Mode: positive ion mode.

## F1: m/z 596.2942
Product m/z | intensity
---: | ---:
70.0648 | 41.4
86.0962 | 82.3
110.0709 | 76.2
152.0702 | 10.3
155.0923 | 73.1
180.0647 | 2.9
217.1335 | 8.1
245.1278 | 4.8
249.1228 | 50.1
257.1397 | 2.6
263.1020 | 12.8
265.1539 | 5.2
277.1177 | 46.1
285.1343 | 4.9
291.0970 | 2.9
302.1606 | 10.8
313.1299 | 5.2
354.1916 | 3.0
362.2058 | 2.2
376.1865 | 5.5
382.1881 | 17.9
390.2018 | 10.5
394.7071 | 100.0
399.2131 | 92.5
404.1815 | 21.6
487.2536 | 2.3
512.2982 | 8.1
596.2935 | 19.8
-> Fragments with one fitting formula: 155.0923 C6H11N4O+, 110.0709 C5H8N3+, 86.0962 C5H12N+. No confident formula. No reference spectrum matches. RT 7.9 min.

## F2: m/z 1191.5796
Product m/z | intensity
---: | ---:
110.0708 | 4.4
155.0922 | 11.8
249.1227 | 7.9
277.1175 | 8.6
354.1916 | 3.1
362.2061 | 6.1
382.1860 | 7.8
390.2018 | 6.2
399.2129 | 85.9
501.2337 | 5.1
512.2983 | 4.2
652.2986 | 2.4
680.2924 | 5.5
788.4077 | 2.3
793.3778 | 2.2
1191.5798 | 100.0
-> Best ion formula, uncertain: C60H79N12O14+. (p = 0.57). RT 7.9 min.

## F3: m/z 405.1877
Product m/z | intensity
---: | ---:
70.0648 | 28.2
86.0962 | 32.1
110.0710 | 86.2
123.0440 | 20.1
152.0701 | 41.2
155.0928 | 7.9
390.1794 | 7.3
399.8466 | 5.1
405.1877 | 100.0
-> Fragments with one fitting formula: 110.0710 C5H8N3+, 86.0962 C5H12N+, 70.0648 C4H8N+. Formula candidates: C18H25N6O5+, score 0.13. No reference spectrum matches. RT 7.9 min.

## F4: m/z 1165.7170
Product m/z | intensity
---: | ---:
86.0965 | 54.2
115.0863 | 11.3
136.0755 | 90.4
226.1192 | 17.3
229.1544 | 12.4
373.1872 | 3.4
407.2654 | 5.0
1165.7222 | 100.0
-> Fragments with one fitting formula: 115.0863 C5H11N2O+, 86.0965 C5H12N+. No confident formula. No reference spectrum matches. RT 8.2 min.

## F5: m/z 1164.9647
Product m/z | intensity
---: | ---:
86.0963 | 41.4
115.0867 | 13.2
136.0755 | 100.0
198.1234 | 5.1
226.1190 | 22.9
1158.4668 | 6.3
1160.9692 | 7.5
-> Fragments with one fitting formula: 115.0867 C5H11N2O+, 86.0963 C5H12N+. No confident formula. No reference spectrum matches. RT 8.2 min.

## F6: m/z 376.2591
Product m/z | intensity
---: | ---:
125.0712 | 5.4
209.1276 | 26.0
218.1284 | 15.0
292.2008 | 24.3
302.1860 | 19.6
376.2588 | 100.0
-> [M+H]+ of C21H33N3O3; best candidate, uncertain: CC(C)(C)C(=O)Nc1cc(NC(=O)C(C)(C)C)cc(NC(=O)C(C)(C)C)c1. (p = 0.68). RT 10.4 min.
Structure candidates for C21H33N3O3 [M+H]+, most likely first: CC(C)(C)C(=O)Nc1cc(NC(=O)C(C)(C)C)cc(NC(=O)C(C)(C)C)c1 68%; N-[3,5-bis(2-methylbutanoylamino)phenyl]-2-methylbutanamide, CCC(C)C(=O)Nc1cc(NC(=O)C(C)CC)cc(NC(=O)C(C)CC)c1 6%; N-[3,5-bis(3-methylbutanoylamino)phenyl]-3-methylbutanamide, CC(C)CC(=O)Nc1cc(NC(=O)CC(C)C)cc(NC(=O)CC(C)C)c1 3%; not listed 23%

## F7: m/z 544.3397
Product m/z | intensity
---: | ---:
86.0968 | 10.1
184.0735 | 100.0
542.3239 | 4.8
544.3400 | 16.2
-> A weak lead: LPC 20:4, C28H50NO7P, [M+H]+. (p = 0.52). RT 11.9 min.

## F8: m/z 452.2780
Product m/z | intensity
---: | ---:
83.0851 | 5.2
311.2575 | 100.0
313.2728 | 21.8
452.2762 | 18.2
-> Precursor loses C2H8NO4P to 311.2575. Best ion formula, uncertain: C21H43NO7P+. (p = 0.82). RT 12.6 min.

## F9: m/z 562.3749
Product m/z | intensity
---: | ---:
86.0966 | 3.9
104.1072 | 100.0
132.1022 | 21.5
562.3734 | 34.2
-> [M+H]+ of C32H51NO7; a weak lead is LDGCC 22:6, CCC=CCC=CCC=CCC=CCC=CCC=CCCC(=O)OCC(O)COC(OCC[N+](C)(C)C)C(=O)[O-] or something close to it. (p = 0.67). RT 12.9 min.
Structure candidates for C32H51NO7 [M+H]+, most likely first: LDGCC 22:6, CCC=CCC=CCC=CCC=CCC=CCC=CCCC(=O)OCC(O)COC(OCC[N+](C)(C)C)C(=O)[O-] 67%; CCC=CCC=CCC=CCC=CCC=CCC=CCCC(=O)OC(CO)COC(OCC[N+](C)(C)C)C(=O)[O-] (in silico) 3%; not listed 30%

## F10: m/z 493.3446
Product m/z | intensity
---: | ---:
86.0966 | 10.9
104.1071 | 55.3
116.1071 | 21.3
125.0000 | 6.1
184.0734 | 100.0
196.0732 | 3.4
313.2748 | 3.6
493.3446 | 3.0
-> Fragments with one fitting formula: 116.1071 C6H14NO+, 104.1071 C5H14NO+, 86.0966 C5H12N+. No confident formula. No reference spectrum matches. RT 13.0 min.

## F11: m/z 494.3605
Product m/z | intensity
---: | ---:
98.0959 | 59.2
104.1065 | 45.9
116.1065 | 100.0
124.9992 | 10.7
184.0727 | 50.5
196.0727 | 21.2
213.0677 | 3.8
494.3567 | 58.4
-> Best ion formula, uncertain: C25H53NO6P+. Class: Glycerophospholipids. (p = 0.81). RT 13.2 min.

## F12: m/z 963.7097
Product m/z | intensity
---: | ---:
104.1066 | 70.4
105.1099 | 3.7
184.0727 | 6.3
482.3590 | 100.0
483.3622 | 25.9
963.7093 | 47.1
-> Best ion formula, uncertain: C48H105N2O12P2+. Class: Glycerophospholipids. (p = 0.89). RT 13.2 min.

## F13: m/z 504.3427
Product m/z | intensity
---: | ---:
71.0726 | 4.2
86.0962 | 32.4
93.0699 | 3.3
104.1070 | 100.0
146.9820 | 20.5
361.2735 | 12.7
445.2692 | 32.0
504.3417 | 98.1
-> Precursor loses C3H9N to 445.2692. A weak lead: LPC O-16:0, C24H52NO6P, [M+Na]+. (p = 0.59). RT 13.3 min.

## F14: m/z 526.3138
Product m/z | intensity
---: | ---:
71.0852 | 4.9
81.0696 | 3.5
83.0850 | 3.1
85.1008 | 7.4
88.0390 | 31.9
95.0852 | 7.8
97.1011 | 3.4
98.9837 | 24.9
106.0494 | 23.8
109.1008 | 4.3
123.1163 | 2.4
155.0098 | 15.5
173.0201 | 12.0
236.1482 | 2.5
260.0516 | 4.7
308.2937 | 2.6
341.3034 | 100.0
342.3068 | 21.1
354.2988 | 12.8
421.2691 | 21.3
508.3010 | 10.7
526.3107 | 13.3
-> Precursor loses H2O to 508.3010. A weak lead: LPS 18:0, C24H48NO9P, [M+H]+. (p = 0.68). RT 13.5 min.

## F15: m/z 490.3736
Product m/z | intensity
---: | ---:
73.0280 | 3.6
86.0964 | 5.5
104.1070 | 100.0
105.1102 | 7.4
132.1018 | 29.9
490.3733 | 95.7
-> Likely LDGCC 16:0, CCCCCCCCCCCCCCCC(=O)OCC(O)COC(OCC[N+](C)(C)C)C(=O)[O-] or a close isomer (C26H51NO7, [M+H]+). (p = 0.84). RT 13.7 min.
Structure candidates for C26H51NO7 [M+H]+, most likely first: LDGCC 16:0, CCCCCCCCCCCCCCCC(=O)OCC(O)COC(OCC[N+](C)(C)C)C(=O)[O-] 84%; not listed 16%

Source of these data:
Organism or sample type: Orbicella faveolata
Instrument: impact II
Preparation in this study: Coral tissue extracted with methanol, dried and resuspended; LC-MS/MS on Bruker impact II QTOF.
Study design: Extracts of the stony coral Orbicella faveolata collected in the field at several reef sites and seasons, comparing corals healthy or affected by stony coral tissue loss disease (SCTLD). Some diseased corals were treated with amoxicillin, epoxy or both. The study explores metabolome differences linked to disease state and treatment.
Time: Fall
Material: coral tissue extract
Setting: ECA
Health: healthy (SCTLD absent)
Treatment: amoxicillin and epoxy
Project: Orbicella faveolata Coral Study (NSU Summer and Fall samples)
